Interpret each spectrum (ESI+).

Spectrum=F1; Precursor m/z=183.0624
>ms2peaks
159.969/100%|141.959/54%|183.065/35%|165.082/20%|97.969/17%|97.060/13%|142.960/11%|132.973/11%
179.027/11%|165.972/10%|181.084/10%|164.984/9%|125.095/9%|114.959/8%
Reads as inorganic or metal-containing ion. A better scan would help confirm this. Confidence 0.78. Eluted at 151 s.

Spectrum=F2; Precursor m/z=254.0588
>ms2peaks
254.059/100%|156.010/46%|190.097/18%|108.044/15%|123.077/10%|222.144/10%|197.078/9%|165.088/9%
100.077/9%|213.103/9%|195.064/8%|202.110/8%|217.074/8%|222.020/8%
Ion C10H12N3O3S+, likely [M+H]+ of C10H11N3O3S; structure open. Eluted at 152 s.

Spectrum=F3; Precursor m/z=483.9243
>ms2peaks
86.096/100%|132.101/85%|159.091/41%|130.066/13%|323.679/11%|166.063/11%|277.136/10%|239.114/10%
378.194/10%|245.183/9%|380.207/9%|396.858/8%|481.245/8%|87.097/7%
Small ions: 159.091 C10H11N2+, 132.101 C6H14NO2+, 86.096 C5H12N+. Often a marker: 159.091 (tryptophan immonium), 86.096 (leucine or isoleucine immonium); isomers are possible. Eluted at 153 s.

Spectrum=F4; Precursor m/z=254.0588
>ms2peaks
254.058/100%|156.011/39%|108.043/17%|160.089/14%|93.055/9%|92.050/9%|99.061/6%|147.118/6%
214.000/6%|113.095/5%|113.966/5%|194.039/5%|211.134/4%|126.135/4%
Ion C10H12N3O3S+, likely [M+H]+ of C10H11N3O3S; structure open. Eluted at 154 s.

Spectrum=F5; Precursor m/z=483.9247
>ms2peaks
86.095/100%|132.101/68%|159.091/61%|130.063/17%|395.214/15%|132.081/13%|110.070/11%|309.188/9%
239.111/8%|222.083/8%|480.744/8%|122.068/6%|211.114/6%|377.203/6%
Small ions: 159.091 C10H11N2+, 132.081 C9H10N+, 86.095 C5H12N+. Often a marker: 159.091 (tryptophan immonium), 86.095 (leucine or isoleucine immonium); isomers are possible. Eluted at 155 s.

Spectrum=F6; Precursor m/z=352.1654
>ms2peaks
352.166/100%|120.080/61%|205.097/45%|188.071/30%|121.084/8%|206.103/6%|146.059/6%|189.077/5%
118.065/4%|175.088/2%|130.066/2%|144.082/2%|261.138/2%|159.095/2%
Small ions: 120.080 C8H10N+, 118.065 C8H8N+. Often a marker: 120.080 (phenylalanine immonium); isomers are possible. Eluted at 156 s.

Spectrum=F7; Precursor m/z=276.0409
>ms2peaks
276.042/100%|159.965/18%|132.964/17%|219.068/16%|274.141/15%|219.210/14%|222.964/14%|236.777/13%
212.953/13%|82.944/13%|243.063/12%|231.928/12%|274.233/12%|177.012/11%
Composition C10H11N3NaO3S+; not identified further. This ion alone may not settle the call. Some main peaks are unassigned, so the spectrum may be mixed. Eluted at 157 s.

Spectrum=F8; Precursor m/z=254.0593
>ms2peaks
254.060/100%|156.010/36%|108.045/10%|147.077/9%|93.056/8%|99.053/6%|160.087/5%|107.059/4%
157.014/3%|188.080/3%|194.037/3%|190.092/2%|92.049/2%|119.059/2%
Small ions: 107.059 C6H7N2+. Candidate ion formulas, none certain: C10H12N3O3S+ (score 0.42, explains 40%). Eluted at 158 s.

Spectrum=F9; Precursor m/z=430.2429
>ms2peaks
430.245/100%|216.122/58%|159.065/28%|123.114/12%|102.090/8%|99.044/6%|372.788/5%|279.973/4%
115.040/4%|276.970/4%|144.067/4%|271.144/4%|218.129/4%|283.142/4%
Small ions: 99.044 C5H7O2+. Eluted at 159 s.

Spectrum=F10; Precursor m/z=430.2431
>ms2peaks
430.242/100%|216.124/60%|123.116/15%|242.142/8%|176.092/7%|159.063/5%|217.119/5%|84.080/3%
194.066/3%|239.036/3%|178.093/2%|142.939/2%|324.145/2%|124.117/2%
Composition C21H36NO8+; not identified further. A better scan would help confirm this. Eluted at 160 s.

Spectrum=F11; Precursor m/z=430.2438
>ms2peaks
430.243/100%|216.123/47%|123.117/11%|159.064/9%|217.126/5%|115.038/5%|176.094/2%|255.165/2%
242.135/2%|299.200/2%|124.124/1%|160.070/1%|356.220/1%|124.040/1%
Tentative composition C21H36NO8+. A better scan would help confirm this. Confidence 0.73. Eluted at 161 s.
Assigned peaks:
- m/z 115.038 C5H7O3+
- m/z 123.117 C9H15+
- m/z 159.064 C7H11O4+
- m/z 216.123 C10H18NO4+
- m/z 430.243 C21H36NO8+ (precursor)

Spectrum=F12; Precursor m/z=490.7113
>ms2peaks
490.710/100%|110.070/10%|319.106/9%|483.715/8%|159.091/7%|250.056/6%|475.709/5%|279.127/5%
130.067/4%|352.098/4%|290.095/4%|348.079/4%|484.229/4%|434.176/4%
Small ions: 159.091 C10H11N2+, 110.070 C5H8N3+. Often a marker: 159.091 (tryptophan immonium), 110.070 (histidine immonium); isomers are possible. Eluted at 165 s.

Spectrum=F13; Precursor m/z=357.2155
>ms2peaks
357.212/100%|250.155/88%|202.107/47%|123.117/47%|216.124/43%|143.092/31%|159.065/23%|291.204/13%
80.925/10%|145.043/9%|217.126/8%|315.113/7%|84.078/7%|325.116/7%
Small ions: 143.092 C5H11N4O+. Eluted at 165 s.

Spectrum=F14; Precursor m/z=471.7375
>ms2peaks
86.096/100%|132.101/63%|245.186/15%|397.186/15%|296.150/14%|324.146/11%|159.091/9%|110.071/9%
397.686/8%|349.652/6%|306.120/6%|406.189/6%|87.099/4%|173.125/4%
Small ions: 159.091 C10H11N2+, 132.101 C6H14NO2+, 110.071 C5H8N3+, 86.096 C5H12N+. Often a marker: 86.096 (leucine or isoleucine immonium); isomers are possible. Eluted at 166 s.

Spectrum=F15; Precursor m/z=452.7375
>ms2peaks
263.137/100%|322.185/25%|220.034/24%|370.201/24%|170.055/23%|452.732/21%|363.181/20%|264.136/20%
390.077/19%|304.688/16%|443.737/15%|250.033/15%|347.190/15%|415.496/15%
Small ions: 170.055 C6H8N3O3+. Eluted at 166 s.

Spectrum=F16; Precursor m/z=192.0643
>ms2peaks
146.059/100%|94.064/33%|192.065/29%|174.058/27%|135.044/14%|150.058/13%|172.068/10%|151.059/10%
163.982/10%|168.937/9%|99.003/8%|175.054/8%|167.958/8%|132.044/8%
Ion C10H10NO3+, likely [M+H]+ of C10H9NO3; structure open. A better scan would help confirm this. Confidence 0.75. Eluted at 171 s.
Assigned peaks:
- m/z 132.044 C8H6NO+ (loss of C2H4O2)
- m/z 135.044 C8H7O2+ (loss of C2H3NO)
- m/z 146.059 C9H8NO+ (loss of CH2O2)
- m/z 192.065 C10H10NO3+ (precursor)
Chance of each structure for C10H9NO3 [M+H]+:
- (2-oxo-2,3-dihydro-1H-indol-3-yl)acetic acid, O=C(O)CC1C(O)=Nc2ccccc21, p=0.30
- 2-oxo-1,2,3,4-tetrahydroquinoline-4-carboxylic acid, O=C(O)C1CC(O)=Nc2ccccc21, p=0.03
- not listed, p=0.67

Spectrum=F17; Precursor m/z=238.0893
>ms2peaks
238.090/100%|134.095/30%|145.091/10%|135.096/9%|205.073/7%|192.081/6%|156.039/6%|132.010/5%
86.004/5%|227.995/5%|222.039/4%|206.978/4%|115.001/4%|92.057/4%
Composition C12H16NO2S+; not identified further. A better scan would help confirm this. Eluted at 173 s.

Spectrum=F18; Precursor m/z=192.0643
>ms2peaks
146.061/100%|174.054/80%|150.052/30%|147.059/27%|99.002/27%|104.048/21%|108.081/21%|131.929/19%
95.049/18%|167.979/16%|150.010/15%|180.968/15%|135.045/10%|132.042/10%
Composition C10H10NO3+; not identified further. A better scan would help confirm this. Eluted at 173 s.

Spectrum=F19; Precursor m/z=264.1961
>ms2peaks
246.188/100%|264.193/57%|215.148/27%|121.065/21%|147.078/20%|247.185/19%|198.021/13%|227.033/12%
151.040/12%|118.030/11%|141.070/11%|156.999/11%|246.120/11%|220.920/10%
Composition C16H26NO2+; not identified further. Eluted at 174 s.

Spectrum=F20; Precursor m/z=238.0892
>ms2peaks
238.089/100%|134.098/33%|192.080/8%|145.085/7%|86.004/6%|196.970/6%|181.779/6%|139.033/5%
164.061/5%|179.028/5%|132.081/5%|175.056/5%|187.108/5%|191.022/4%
Composition C12H16NO2S+; not identified further. A better scan would help confirm this. Eluted at 175 s.

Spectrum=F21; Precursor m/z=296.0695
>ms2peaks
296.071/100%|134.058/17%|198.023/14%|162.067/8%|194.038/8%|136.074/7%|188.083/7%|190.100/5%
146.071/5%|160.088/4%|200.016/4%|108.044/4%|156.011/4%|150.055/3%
Small ions: 108.044 C6H6NO+. Eluted at 178 s.

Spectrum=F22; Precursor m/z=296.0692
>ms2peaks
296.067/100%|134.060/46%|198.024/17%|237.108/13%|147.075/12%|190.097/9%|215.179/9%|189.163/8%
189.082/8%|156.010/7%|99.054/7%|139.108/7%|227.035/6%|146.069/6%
[M+H]+ of C12H13N3O4S, probably Acetyl-sulfamethoxazole, CC(=O)Nc1ccc(S(=O)(=O)Nc2cc(C)on2)cc1. Eluted at 179 s.

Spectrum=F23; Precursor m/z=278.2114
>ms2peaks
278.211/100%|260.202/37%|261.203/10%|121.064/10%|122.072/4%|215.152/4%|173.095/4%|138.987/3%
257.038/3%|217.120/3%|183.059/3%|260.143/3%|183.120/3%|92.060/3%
Composition C17H28NO2+; not identified further. Eluted at 180 s.

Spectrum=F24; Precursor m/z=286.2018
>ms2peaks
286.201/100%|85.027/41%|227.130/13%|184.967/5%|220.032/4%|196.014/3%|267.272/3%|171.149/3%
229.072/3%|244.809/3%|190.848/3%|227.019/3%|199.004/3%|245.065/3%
Composition C15H28NO4+; not identified further. Likely class: Fatty Acyls. A better scan would help confirm this. Confidence 0.98. Eluted at 181 s.
Assigned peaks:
- m/z 85.027 C4H5O2+
- m/z 286.201 C15H28NO4+ (precursor)

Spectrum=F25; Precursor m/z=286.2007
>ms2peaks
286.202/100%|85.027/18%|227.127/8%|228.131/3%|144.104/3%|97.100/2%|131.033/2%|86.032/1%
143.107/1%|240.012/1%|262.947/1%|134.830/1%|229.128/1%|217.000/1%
Precursor loses C3H9N to 227.127. Small ions: 143.107 C8H15O2+. Eluted at 182 s.

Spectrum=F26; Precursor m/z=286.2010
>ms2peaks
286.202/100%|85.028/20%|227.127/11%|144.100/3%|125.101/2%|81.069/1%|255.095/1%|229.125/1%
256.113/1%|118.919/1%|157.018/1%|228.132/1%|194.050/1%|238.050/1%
Precursor loses C3H9N to 227.127. Small ions: 85.028 C4H5O2+, 81.069 C6H9+. Candidate ion formulas, none certain: C15H28NO4+ (score 0.31, explains 35%). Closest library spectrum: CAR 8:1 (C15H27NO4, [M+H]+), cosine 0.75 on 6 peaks; too weak to name it. Eluted at 184 s.

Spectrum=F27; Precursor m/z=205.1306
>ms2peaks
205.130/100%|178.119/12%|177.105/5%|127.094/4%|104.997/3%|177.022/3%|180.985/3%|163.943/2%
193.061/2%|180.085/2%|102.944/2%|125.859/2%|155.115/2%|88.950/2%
Composition C10H18N2NaO+; not identified further. A better scan would help confirm this. Eluted at 184 s.

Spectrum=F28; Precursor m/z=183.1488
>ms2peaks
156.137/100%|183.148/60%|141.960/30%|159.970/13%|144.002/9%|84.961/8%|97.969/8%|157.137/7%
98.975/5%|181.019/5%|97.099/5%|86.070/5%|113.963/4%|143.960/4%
Ion C10H19N2O+, likely [M+H]+ of C10H18N2O; structure open. A better scan would help confirm this. Confidence 0.86. Eluted at 184 s.
Assigned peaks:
- m/z 156.137 C9H18NO+ (loss of HCN)
- m/z 183.148 C10H19N2O+ (precursor)

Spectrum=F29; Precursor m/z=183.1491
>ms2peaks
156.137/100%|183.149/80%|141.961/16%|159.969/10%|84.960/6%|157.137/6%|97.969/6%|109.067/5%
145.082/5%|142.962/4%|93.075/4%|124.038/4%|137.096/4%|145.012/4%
Ion C10H19N2O+, likely [M+H]+ of C10H18N2O; structure open. A better scan would help confirm this. Confidence 0.86. Eluted at 185 s.
Assigned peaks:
- m/z 156.137 C9H18NO+ (loss of HCN)
- m/z 183.149 C10H19N2O+ (precursor)

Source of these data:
Source: Homo sapiens
MS platform: maXis 4G
Preparation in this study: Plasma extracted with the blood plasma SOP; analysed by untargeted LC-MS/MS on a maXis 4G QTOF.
Clinical group: liver cirrhosis
Material: blood plasma
Project: Nobel twin study blood plasma
